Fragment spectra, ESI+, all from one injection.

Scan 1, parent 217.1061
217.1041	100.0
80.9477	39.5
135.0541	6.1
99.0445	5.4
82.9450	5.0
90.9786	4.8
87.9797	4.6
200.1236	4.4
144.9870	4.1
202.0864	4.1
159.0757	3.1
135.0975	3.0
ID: Reads as inorganic or metal-containing ion. Estimated probability 0.80. Elutes at 9.2 min.

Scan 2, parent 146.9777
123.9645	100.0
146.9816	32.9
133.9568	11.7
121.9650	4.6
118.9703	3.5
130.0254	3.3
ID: Reads as inorganic or metal-containing ion. Estimated probability 0.80. Elutes at 9.2 min.

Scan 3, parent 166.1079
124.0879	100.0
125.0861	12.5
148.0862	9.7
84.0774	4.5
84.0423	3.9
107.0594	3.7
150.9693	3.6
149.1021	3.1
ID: Unknown. Elutes at 9.2 min.

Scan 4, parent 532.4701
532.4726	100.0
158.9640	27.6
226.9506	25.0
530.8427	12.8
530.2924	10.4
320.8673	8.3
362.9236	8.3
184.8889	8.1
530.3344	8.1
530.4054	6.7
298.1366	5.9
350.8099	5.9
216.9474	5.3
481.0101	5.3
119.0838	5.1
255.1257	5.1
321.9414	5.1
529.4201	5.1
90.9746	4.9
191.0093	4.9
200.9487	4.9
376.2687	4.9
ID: Ion formula C32H63NNaO3+; adduct and structure open. This ion alone may not settle the call. Elutes at 9.2 min.

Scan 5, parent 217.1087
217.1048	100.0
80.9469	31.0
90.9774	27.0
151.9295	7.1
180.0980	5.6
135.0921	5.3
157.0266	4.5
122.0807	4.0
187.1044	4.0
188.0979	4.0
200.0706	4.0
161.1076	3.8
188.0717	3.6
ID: Reads as inorganic or metal-containing ion. This scan alone may not settle the call. Estimated probability 0.71. Elutes at 9.2 min.

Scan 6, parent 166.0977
166.0989	100.0 (C8H12N3O+ (precursor))
124.0870	60.9 (C6H10N3+ (C2H2O lost))
125.0824	5.5
125.0725	5.3
148.0840	3.5
83.0605	2.7 (C4H7N2+ (C4H5NO lost))
123.0902	2.4
ID: Ion C8H12N3O+, likely [M+H]+ of C8H11N3O; structure open. Class: Organonitrogen compounds. This scan alone may not settle the call. Estimated probability 0.87. Elutes at 9.2 min.

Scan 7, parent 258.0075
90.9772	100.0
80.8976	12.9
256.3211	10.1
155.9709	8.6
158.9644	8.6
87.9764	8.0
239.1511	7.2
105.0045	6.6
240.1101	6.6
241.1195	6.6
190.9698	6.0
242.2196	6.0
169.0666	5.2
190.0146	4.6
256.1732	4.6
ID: Reads as inorganic or metal-containing ion. Estimated probability 0.80. Elutes at 9.3 min.

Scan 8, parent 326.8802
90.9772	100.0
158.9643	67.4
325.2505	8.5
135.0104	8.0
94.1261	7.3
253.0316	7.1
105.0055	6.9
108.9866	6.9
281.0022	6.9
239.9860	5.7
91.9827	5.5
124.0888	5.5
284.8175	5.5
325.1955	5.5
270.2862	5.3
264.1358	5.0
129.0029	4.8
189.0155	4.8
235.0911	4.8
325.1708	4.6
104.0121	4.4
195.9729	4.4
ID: Reads as inorganic or metal-containing ion. This scan alone may not settle the call. Estimated probability 0.59. Elutes at 9.3 min.

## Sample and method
Organism: Homo sapiens
Instrument: impact
Time: day 24
Method: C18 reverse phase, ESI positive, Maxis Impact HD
Extract: ethanol-water (9:1)
Material: feces
Clinical group: healthy
Data set: Malawi Legume Study
